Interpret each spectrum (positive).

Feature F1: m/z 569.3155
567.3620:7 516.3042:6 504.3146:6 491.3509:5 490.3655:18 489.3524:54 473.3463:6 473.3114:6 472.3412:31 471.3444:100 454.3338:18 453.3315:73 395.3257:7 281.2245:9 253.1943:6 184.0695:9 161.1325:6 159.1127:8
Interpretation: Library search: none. No confident formula. Mass differences fit HPO3 to 489.3524. By mass alone: 161.1325 C12H17+. Retention time: 305 s.

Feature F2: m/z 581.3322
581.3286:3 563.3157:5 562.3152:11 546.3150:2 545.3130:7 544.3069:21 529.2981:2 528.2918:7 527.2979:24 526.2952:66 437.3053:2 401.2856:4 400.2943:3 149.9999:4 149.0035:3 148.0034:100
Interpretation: Tentative composition C29H51NNaO7S+. What was isolated is the M+1 isotope of that ion. Retention time: 296 s.

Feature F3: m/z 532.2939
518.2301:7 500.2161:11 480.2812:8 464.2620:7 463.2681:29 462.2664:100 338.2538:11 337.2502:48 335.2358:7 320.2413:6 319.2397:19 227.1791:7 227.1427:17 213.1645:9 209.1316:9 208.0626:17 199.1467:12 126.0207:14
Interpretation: Likely formula C26H45NO8S ([M+H]+, ion C26H46NO8S+). Retention time: 229 s.

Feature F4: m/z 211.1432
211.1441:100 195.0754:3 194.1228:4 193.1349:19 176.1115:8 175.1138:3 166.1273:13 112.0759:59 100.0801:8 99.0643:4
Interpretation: Tentative composition C11H19N2O2+. Retention time: 132 s.
Peak formulas, by exact mass: 112.0759 C6H10NO+; 211.1441 C11H19N2O2+ (precursor)

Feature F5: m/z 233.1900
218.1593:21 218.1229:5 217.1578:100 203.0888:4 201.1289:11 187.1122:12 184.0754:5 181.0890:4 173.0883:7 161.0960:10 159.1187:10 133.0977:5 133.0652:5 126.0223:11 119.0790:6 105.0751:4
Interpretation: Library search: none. Candidate ion formulas, none certain: C16H25O+, score 0.35. Retention time: 301 s.

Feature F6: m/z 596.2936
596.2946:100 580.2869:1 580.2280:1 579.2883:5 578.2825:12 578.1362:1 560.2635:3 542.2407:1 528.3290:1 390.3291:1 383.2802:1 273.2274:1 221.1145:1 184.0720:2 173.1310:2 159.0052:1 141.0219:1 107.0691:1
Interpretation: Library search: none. No confident formula. Mass differences fit H2O to 578.2825. By mass alone: 107.0691 C4H11O3+. Retention time: 284 s.

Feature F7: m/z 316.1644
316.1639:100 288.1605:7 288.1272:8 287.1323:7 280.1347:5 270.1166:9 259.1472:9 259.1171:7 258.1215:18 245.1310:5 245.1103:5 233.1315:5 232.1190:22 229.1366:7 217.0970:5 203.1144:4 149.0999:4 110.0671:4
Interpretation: Likely formula C17H21N3O3 ([M+H]+, ion C17H22N3O3+). Retention time: 184 s.

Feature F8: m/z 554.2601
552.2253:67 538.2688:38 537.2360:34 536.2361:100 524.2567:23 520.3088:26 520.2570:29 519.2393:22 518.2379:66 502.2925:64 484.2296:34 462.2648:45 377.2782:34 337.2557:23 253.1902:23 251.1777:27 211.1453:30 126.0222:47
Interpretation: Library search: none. No confident formula. Mass differences fit NH3 to 537.2360, 2 H2O to 518.2379. Retention time: 229 s.

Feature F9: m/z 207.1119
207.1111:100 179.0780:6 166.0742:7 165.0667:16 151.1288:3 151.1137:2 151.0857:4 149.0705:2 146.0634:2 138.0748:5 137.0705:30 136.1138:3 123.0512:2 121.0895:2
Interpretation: Tentative composition C11H15N2O2+. This scan alone may not settle the call. Retention time: 160 s.
Peak formulas, by exact mass: 137.0705 C7H9N2O+; 149.0705 C8H9N2O+; 151.0857 C8H11N2O+; 166.0742 C8H10N2O2+•; 207.1111 C11H15N2O2+ (precursor)

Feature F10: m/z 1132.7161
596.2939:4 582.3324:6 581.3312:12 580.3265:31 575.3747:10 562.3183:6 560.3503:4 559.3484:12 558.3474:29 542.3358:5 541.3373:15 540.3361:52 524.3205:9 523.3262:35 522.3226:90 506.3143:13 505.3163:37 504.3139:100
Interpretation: The ion is C58H106N3O14S2+. This ion alone may not settle the call. Much of the strong signal is not assigned to this ion. Retention time: 266 s.

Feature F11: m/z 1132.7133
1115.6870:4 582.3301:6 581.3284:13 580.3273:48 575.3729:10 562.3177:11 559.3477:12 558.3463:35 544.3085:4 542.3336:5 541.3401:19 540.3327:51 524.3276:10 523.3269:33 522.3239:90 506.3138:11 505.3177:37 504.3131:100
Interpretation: The ion is C58H106N3O14S2+. This ion alone may not settle the call. Much of the strong signal is not assigned to this ion. Retention time: 283 s.

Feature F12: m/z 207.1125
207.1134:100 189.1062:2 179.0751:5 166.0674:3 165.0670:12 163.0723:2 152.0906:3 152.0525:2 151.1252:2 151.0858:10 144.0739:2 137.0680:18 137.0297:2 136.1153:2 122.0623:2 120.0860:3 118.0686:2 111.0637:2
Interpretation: Tentative composition C11H15N2O2+. Retention time: 158 s.

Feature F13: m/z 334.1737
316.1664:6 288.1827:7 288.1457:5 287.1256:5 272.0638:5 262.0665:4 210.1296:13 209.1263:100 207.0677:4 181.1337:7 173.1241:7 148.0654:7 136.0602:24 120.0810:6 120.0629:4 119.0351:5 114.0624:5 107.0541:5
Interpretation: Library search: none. Candidate ion formulas, none certain: C17H24N3O4+, score 0.81. The first would be C17H23N3O4 as [M+H]+. Under C17H24N3O4+: fragments: 316.1664 C17H22N3O3+, 209.1263 C11H17N2O2+, 181.1337 C10H17N2O+, 136.0602 C4H10NO4+, 120.0810 C8H10N+. Retention time: 175 s.

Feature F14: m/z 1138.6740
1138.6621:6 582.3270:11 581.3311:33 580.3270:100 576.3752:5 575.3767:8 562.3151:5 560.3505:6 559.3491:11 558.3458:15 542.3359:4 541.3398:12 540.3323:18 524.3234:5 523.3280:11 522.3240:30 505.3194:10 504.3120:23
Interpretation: Tentative composition C58H102N2NaO14S2+. What was isolated is the M+1 isotope of that ion. Retention time: 283 s.

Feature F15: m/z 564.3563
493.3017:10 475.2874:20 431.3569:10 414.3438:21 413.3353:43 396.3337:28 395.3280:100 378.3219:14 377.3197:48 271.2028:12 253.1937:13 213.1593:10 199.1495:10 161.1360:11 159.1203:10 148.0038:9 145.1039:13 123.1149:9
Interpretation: Likely formula C28H50O8S ([M+NH4]+, ion C28H54NO8S+). Retention time: 308 s.

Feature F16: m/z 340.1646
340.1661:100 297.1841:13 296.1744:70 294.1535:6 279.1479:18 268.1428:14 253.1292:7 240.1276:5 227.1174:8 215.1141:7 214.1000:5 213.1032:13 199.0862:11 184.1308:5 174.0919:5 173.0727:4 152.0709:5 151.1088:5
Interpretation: Likely formula C19H21N3O3 ([M+H]+, ion C19H22N3O3+). This scan alone may not settle the call. Retention time: 199 s.
Candidates for C19H21N3O3 [M+H]+, with the chance of each: Cc1cc(C)cc(-c2cncc(C=O)c2N2CCC(NC(=O)O)C2)c1 (0.07); CCN1C=CN(c2ccc3c(=O)c(C(=O)O)cn(C4CC4)c3c2)CC1 (in silico) (0.07); something else (0.86)
Peak formulas, by exact mass: 152.0709 C8H10NO2+; 199.0862 C12H11N2O+; 227.1174 C14H15N2O+; 268.1428 C16H18N3O+; 279.1479 C18H19N2O+; 296.1744 C18H22N3O+; 340.1661 C19H22N3O3+ (precursor)

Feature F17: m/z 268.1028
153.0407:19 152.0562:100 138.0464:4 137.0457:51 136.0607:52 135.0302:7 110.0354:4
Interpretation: Tentatively Adenosine, Nc1ncnc2c1ncn2C1OC(CO)C(O)C1O (C10H13N5O4, [M+H]+). Class: Purine nucleosides. Retention time: 25 s.
Candidates for C10H13N5O4 [M+H]+, with the chance of each: Adenosine, Nc1ncnc2c1ncn2C1OC(CO)C(O)C1O (0.63); 2'-Deoxyguanosine, N=c1nc(O)c2ncn(C3CC(O)C(CO)O3)c2[nH]1 (0.03); something else (0.34)
Peak formulas, by exact mass: 135.0302 C5H3N4O+; 136.0607 C5H6N5+; 137.0457 C5H5N4O+; 152.0562 C5H6N5O+; 153.0407 C5H5N4O2+

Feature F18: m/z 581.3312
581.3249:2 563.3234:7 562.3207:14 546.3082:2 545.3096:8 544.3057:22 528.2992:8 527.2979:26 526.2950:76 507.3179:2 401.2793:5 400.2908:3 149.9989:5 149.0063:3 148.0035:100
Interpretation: Likely formula C29H51NO7S ([M+Na]+, ion C29H51NNaO7S+). What was isolated is the M+1 isotope of that ion. Retention time: 290 s.

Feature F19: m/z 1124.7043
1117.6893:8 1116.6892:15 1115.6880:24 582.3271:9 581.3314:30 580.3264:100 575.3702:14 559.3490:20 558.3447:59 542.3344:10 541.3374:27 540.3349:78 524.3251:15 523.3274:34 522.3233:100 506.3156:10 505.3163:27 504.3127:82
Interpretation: Tentative composition C52H108N3O18P2+. This ion alone may not settle the call. Much of the strong signal is not assigned to this ion. Retention time: 268 s.

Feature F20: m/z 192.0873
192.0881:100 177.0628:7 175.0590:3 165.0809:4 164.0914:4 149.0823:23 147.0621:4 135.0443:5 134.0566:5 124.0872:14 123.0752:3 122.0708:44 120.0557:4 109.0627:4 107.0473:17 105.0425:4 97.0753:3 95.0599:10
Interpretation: Tentative composition C8H10N5O+. This spectrum alone may not be enough to confirm it. Retention time: 201 s.
Candidates for C8H9N5O [M+H]+, with the chance of each: 2-amino-6,7-dimethyl-4-hydroxypteridine, Cc1nc2nc(N)[nH]c(=O)c2nc1C (0.13); 4-imino-6,7-dimethyl-4aH-pteridin-2-one, CC1=NC2=NC(=O)NC(=N)C2N=C1C (0.04); something else (0.83)
Peak formulas, by exact mass: 95.0599 C5H7N2+; 97.0753 C5H9N2+; 107.0473 C5H5N3+•; 120.0557 C6H6N3+; 122.0708 C6H8N3+; 124.0872 C6H10N3+; 149.0823 C7H9N4+; 164.0914 C7H10N5+; 177.0628 C7H7N5O+•; 192.0881 C8H10N5O+ (precursor)

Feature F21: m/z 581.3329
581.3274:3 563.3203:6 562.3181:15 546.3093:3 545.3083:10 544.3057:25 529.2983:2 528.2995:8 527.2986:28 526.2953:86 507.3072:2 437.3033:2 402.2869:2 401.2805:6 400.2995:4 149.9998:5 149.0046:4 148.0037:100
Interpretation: Tentative composition C29H51NNaO7S+. What was isolated is the M+1 isotope of that ion. Retention time: 295 s.

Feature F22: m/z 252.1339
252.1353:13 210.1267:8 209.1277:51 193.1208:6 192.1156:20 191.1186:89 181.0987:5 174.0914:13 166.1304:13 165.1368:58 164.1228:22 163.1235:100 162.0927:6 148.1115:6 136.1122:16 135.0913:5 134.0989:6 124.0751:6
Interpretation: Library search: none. No confident formula. Mass differences fit HNCO to 209.1277. By mass alone: 148.1115 C10H14N+, 136.1122 C9H14N+. Retention time: 133 s.

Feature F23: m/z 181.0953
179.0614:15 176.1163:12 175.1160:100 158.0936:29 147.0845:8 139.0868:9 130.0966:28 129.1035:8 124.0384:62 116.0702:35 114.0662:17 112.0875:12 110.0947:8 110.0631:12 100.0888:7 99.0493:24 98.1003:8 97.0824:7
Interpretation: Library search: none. No confident formula. By mass alone: 139.0868 C7H11N2O+, 116.0702 C5H10NO2+. Retention time: 206 s.

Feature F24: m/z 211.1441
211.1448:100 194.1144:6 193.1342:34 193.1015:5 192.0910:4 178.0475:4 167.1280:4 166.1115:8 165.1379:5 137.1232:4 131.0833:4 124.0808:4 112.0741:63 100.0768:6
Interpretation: Likely formula C11H18N2O2 ([M+H]+, ion C11H19N2O2+). Retention time: 130 s.
Peak formulas, by exact mass: 112.0741 C6H10NO+; 165.1379 C10H17N2+; 193.1342 C11H17N2O+; 211.1448 C11H19N2O2+ (precursor)

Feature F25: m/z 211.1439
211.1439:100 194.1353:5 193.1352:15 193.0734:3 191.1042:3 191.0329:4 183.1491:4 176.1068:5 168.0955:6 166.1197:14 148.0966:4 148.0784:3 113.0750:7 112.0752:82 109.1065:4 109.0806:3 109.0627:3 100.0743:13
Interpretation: Tentative composition C11H19N2O2+. Retention time: 145 s.
Peak formulas, by exact mass: 100.0743 C5H10NO+; 112.0752 C6H10NO+; 176.1068 C11H14NO+; 183.1491 C10H19N2O+; 211.1439 C11H19N2O2+ (precursor)

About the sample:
Source given for the study: animalia
MS platform: maXis
Preparation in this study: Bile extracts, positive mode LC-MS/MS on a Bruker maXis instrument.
Method: positive mode LC-MS/MS, maXis
Material: bile
Project: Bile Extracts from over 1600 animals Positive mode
Tags: Bile Acids, Animals, Bile Salts
